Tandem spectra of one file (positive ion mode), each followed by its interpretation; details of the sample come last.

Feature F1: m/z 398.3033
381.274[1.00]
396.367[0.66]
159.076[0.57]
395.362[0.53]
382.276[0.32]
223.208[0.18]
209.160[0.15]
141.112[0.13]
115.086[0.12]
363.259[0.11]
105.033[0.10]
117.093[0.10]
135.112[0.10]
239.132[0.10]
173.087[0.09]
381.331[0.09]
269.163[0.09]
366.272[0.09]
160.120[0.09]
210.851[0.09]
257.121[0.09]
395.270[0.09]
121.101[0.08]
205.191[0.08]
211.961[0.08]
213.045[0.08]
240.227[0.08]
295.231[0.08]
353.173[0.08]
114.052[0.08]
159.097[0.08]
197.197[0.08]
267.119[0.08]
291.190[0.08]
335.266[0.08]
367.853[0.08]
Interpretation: Best ion formula, uncertain: C21H40N3O4+. RT 329 s.

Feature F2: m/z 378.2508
185.081[1.00] = C9H13O4+
259.155[0.38] = C13H23O5+
129.019[0.33] = C5H5O4+
195.118[0.11]
111.006[0.11] = C5H3O3+
213.072[0.10]
186.084[0.09]
157.014[0.08]
260.164[0.07] = C16H22NO2+
361.212[0.06]
112.011[0.05]
184.841[0.05]
185.033[0.05]
139.004[0.05]
260.207[0.05]
153.030[0.05]
177.125[0.05] = C12H17O+
322.999[0.05]
111.031[0.04]
269.145[0.04]
277.072[0.04]
361.815[0.04]
163.094[0.04] = C7H15O4+
260.111[0.04]
289.198[0.04] = C15H29O5+ loss of C3H7NO2
306.159[0.04]
187.081[0.04]
203.086[0.04]
282.235[0.04]
295.873[0.04]
125.066[0.04]
184.917[0.04]
378.255[0.04]
Interpretation: [M+NH4]+ of C18H32O7; best candidate, uncertain: Tributyl citrate, CCCCOC(=O)CC(O)(CC(=O)OCCCC)C(=O)OCCCC. Class: Carboxylic acids and derivatives. (p = 0.66). RT 377 s.
Structure candidates for C18H32O7 [M+NH4]+, most likely first: Tributyl citrate, CCCCOC(=O)CC(O)(CC(=O)OCCCC)C(=O)OCCCC 0.66; dibutyl 2-(1-butylperoxyethenyl)-2-hydroxybutanedioate, C=C(OOCCCC)C(O)(CC(=O)OCCCC)C(=O)OCCCC 0.08; tris(2-methylpropyl) 2-hydroxypropane-1,2,3-tricarboxylate, CC(C)COC(=O)CC(O)(CC(=O)OCC(C)C)C(=O)OCC(C)C 0.07; CCCCOC(=O)CC(O)(CC(=O)OCC(C)C)C(=O)OCCCC 0.04; tributyl 1-hydroxypropane-1,2,3-tricarboxylate, CCCCOC(=O)CC(C(=O)OCCCC)C(O)C(=O)OCCCC 0.03; not listed 0.12

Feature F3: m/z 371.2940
129.065[1.00] = C5H9N2O2+
130.050[0.67] = C5H8NO3+
147.076[0.44] = C5H11N2O3+
371.291[0.30] = C20H39N2O4+ precursor
242.251[0.22]
353.286[0.20]
148.056[0.14]
354.261[0.14] = C20H36NO4+ loss of NH3
225.226[0.14]
302.130[0.12]
333.096[0.11]
131.047[0.10] = C9H7O+
248.134[0.10]
333.669[0.10]
263.175[0.10]
326.097[0.10]
109.104[0.10]
148.077[0.10]
364.205[0.10]
101.071[0.09] = C4H9N2O+
138.135[0.09]
201.105[0.09]
281.120[0.09]
345.096[0.09]
369.146[0.09]
95.088[0.08]
234.050[0.08]
350.152[0.08]
99.043[0.08] = C5H7O2+
115.975[0.08]
130.010[0.08]
273.184[0.08]
308.257[0.08] = C19H34NO2+ loss of CH5NO2
325.285[0.07] = C19H37N2O2+ loss of CH2O2
328.096[0.06]
327.080[0.05]
Interpretation: Best ion formula, uncertain: C20H39N2O4+. (p = 0.83). RT 347 s.

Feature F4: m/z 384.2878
367.258[1.00] = C20H35N2O4+ loss of NH3
159.076[0.40] = C6H11N2O3+
368.264[0.17]
113.070[0.11] = C5H9N2O+
109.099[0.11] = C8H13+
121.101[0.10] = C9H13+
191.179[0.10] = C14H23+
209.187[0.08]
160.082[0.08]
369.267[0.08]
114.052[0.07]
192.183[0.06]
210.192[0.06]
183.099[0.05]
176.101[0.05] = C6H14N3O3+
384.282[0.05] = C20H38N3O4+ precursor
93.039[0.04]
296.144[0.04]
92.054[0.04]
142.172[0.04]
173.095[0.04] = C12H13O+
209.022[0.04]
116.093[0.04]
217.157[0.04]
293.106[0.04]
335.117[0.04]
96.043[0.04]
143.086[0.04]
263.082[0.04]
123.119[0.04]
223.127[0.04]
243.100[0.04]
365.248[0.04]
177.057[0.03]
208.204[0.03]
227.223[0.03]
Interpretation: A weak lead: FA 14:1 amide of citrulline, C20H37N3O4, [M+H]+. (p = 0.58). RT 310 s.

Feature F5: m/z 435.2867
435.285[1.00] = C24H39N2O5+ precursor
119.086[0.39] = C9H11+
120.087[0.24]
121.040[0.23] = C6H5N2O+
135.081[0.21] = C9H11O+
417.272[0.20] = C24H37N2O4+ loss of H2O
107.085[0.16] = C8H11+
415.206[0.13]
416.222[0.13]
115.077[0.10]
167.074[0.10]
129.057[0.09]
219.203[0.09] = C11H27N2O2+
201.150[0.09]
307.186[0.09] = C18H27O4+
433.376[0.09]
147.060[0.08]
189.126[0.08] = C13H17O+
237.107[0.08]
97.064[0.08] = C6H9O+
105.068[0.08] = C8H9+
108.087[0.08]
131.000[0.08]
146.108[0.08]
121.063[0.08] = C8H9O+
148.063[0.08]
158.967[0.08]
248.059[0.08]
357.283[0.08]
380.245[0.08]
383.232[0.08] = C23H31N2O3+ loss of CH8O2
417.212[0.08]
281.147[0.07] = C14H21N2O4+
433.231[0.07]
282.134[0.07] = C14H20NO5+
188.103[0.06]
Interpretation: Best ion formula, uncertain: C24H39N2O5+. (p = 0.58). RT 312 s.

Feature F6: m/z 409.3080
130.050[1.00] = C5H8NO3+
147.075[0.63] = C5H11N2O3+
129.066[0.53] = C5H9N2O2+
263.235[0.34] = C18H31O+
409.303[0.28] = C23H41N2O4+ precursor
391.301[0.18]
264.241[0.17]
280.263[0.12] = C18H34NO+
392.281[0.10] = C23H38NO4+ loss of NH3
112.075[0.10] = C6H10NO+
245.224[0.09]
161.133[0.09] = C12H17+
163.150[0.08]
175.108[0.08] = C7H15N2O3+
393.279[0.08]
233.140[0.06]
407.282[0.06]
364.287[0.06] = C22H38NO3+ loss of CH3NO
116.108[0.06] = C6H14NO+
196.170[0.06] = C12H22NO+
369.318[0.06]
123.114[0.06] = C9H15+
281.254[0.06] = C17H33N2O+
407.751[0.06]
121.100[0.05] = C9H13+
289.232[0.05]
365.292[0.05]
370.316[0.05]
114.915[0.05]
131.053[0.05]
148.080[0.05]
193.158[0.05] = C13H21O+
195.122[0.05]
291.739[0.05]
329.257[0.05] = C21H33N2O+ loss of C2H8O3
363.302[0.05] = C22H39N2O2+ loss of CH2O2
Interpretation: C23H41N2O4+; most likely C23H40N2O4 as [M+H]+. No structure assigned. Class: Carboxylic acids and derivatives. (p = 0.83). RT 360 s.

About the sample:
Species: Homo sapiens
Mass spectrometer: maXis
Sample metadata: material: skin swab
Title: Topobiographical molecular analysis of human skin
